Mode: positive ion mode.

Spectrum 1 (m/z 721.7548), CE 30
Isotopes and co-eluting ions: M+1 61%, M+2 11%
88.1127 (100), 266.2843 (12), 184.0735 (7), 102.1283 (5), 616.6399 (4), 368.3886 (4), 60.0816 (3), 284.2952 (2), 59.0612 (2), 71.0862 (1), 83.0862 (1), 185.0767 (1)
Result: Formula candidates: C47H97N2O2+, score 0.63. If C47H97N2O2+: peaks explained: 266.2843 C18H36N+, 102.1283 C6H16N+, 88.1127 C5H14N+. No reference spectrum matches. RT = 1564 s

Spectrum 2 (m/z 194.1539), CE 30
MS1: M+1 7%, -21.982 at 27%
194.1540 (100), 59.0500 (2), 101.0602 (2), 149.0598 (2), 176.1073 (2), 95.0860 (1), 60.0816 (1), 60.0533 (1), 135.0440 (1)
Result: Best ion formula, uncertain: C12H20NO+. RT = 1567 s

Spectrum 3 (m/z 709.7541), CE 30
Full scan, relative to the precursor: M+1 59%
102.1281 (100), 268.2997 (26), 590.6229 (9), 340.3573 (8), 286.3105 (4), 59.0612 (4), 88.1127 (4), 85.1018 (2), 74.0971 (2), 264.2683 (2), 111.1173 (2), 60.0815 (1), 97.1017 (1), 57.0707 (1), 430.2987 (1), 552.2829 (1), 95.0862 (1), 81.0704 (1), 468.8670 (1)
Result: Small ions: 102.1281 C6H16N+. Formula candidates: C46H97N2O2+, score 0.48. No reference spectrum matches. RT = 1567 s

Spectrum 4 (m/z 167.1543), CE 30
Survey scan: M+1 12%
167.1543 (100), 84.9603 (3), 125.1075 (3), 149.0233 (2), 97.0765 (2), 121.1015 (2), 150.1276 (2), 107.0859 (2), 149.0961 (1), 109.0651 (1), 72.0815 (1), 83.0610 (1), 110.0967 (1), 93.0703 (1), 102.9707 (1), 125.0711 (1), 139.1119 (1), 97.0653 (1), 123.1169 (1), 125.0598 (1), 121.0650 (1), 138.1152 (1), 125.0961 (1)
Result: Ion formula C10H19N2+; adduct and structure open. Estimated probability 0.94. RT = 1568 s.
Peak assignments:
- 72.0815 C4H10N+
- 83.0610 C4H7N2+
- 93.0703 C7H9+
- 97.0765 C5H9N2+
- 107.0859 C8H11+
- 110.0967 C7H12N+
- 121.1015 C9H13+
- 123.1169 C9H15+
- 125.1075 C7H13N2+
- 150.1276 C10H16N+
- 167.1543 C10H19N2+ (precursor)

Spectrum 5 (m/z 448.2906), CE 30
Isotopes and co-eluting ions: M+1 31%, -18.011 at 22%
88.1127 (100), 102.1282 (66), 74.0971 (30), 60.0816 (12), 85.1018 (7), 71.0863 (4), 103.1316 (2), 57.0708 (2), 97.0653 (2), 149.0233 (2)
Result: Small ions: 102.1282 C6H16N+, 88.1127 C5H14N+, 85.1018 C6H13+, 74.0971 C4H12N+. Formula candidates: C22H42NO8+, score 0.84. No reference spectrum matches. RT = 1573 s

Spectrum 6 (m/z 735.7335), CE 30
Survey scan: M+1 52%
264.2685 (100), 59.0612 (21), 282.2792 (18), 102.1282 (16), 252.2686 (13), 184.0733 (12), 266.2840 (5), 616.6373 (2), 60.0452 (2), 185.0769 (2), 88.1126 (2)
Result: Formula candidates: C47H95N2O3+, score 0.59. The first would be C47H94N2O3 as [M+H]+. If C47H95N2O3+: fragments: 282.2792 C18H36NO+, 266.2840 C18H36N+, 264.2685 C18H34N+, 252.2686 C17H34N+, 102.1282 C6H16N+, 59.0612 C2H7N2+. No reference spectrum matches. RT = 1574 s

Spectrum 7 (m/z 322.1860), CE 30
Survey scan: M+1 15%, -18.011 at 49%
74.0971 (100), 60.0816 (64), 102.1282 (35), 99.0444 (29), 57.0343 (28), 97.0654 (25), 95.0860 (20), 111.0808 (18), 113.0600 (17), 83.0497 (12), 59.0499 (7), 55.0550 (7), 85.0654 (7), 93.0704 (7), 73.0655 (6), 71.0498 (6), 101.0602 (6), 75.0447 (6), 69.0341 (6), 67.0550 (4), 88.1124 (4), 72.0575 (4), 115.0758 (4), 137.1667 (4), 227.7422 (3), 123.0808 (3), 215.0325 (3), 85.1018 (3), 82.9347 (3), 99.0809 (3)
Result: Best ion formula, uncertain: C14H28NO7+. Estimated probability 0.76. RT = 1586 s.
Peak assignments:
- 55.0550 C4H7+
- 57.0343 C3H5O+
- 59.0499 C3H7O+
- 67.0550 C5H7+
- 69.0341 C4H5O+
- 71.0498 C4H7O+
- 73.0655 C4H9O+
- 75.0447 C3H7O2+
- 83.0497 C5H7O+
- 85.0654 C5H9O+
- 93.0704 C7H9+
- 95.0860 C7H11+
- 97.0654 C6H9O+
- 99.0444 C5H7O2+
- 101.0602 C5H9O2+
- 111.0808 C7H11O+
- 113.0600 C6H9O2+

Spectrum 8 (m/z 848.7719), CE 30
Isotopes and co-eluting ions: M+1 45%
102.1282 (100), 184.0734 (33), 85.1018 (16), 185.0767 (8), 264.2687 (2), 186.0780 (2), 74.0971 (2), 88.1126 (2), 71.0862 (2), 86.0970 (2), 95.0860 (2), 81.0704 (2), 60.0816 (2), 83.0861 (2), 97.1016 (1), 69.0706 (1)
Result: Small ions: 102.1282 C6H16N+, 85.1018 C6H13+. Formula: undetermined. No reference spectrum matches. RT = 1594 s

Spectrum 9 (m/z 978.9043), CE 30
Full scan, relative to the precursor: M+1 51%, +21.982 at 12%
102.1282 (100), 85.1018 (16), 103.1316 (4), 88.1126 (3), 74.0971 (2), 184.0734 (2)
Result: Small ions: 102.1282 C6H16N+, 85.1018 C6H13+. Formula: undetermined. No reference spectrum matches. RT = 1615 s

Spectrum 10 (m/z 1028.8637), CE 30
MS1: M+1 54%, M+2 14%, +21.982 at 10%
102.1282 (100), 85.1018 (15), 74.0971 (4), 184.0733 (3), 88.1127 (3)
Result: Small ions: 102.1282 C6H16N+, 85.1018 C6H13+. Formula: undetermined. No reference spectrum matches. RT = 1621 s

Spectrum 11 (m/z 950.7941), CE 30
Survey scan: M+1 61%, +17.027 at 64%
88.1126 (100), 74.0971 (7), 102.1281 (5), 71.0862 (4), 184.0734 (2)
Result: Small ions: 88.1126 C5H14N+, 74.0971 C4H12N+. Formula: undetermined. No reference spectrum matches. RT = 1624 s

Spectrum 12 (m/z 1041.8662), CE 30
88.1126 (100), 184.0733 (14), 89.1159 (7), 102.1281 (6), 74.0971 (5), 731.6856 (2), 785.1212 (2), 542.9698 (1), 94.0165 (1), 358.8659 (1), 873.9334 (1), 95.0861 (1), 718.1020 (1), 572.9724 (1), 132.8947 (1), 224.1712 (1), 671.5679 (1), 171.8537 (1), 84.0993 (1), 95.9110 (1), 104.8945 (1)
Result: Small ions: 102.1281 C6H16N+, 88.1126 C5H14N+. Formula: undetermined. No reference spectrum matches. RT = 1637 s

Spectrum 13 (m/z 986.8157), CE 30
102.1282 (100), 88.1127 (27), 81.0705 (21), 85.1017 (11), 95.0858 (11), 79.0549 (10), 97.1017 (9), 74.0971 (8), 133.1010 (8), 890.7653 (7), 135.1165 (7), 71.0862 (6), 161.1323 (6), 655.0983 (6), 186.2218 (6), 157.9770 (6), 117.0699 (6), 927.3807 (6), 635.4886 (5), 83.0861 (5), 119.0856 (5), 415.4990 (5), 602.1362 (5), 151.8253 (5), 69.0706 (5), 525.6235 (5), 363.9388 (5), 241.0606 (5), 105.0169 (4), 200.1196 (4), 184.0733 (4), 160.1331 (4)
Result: Best ion formula, uncertain: C64H108NO6+. Estimated probability 0.74. RT = 1640 s.
Peak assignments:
- 69.0706 C5H9+
- 71.0862 C5H11+
- 79.0549 C6H7+
- 81.0705 C6H9+
- 83.0861 C6H11+
- 85.1017 C6H13+
- 95.0858 C7H11+
- 97.1017 C7H13+
- 117.0699 C9H9+
- 119.0856 C9H11+
- 133.1010 C10H13+
- 135.1165 C10H15+
- 160.1331 C8H18NO2+
- 161.1323 C12H17+
- 186.2218 C12H28N+

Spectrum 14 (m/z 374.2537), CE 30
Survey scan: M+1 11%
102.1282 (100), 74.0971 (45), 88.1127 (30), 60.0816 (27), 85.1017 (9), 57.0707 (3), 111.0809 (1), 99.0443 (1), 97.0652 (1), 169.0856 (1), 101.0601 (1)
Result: Best ion formula, uncertain: C19H36NO6+. Estimated probability 0.62. RT = 1651 s.
Peak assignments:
- 60.0816 C3H10N+
- 74.0971 C4H12N+
- 85.1017 C6H13+
- 88.1127 C5H14N+
- 102.1282 C6H16N+

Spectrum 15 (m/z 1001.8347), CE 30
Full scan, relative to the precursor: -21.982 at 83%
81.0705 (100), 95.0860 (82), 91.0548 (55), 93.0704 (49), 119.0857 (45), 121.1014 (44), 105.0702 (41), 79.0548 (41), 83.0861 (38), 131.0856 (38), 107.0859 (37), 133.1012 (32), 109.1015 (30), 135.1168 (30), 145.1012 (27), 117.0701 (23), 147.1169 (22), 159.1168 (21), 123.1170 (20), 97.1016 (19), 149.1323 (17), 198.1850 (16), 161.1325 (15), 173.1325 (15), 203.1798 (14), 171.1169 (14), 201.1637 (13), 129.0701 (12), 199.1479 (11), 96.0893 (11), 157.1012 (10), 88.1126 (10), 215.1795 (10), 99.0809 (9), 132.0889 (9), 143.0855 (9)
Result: Best ion formula, uncertain: C65H110NO6+. RT = 1661 s

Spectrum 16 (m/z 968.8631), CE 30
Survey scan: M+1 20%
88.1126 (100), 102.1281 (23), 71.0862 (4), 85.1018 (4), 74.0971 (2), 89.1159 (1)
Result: Best ion formula, uncertain: C62H114NO6+. Estimated probability 0.72. RT = 1664 s

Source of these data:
Organism: Homo sapiens
MS platform: Thermo Q Exactive Orbitrap
Extract: methanol/MTBE/water lipid extraction (upper MTBE phase)
Strain: MiaPaCa-2
Material: pancreatic cancer cells
Sample: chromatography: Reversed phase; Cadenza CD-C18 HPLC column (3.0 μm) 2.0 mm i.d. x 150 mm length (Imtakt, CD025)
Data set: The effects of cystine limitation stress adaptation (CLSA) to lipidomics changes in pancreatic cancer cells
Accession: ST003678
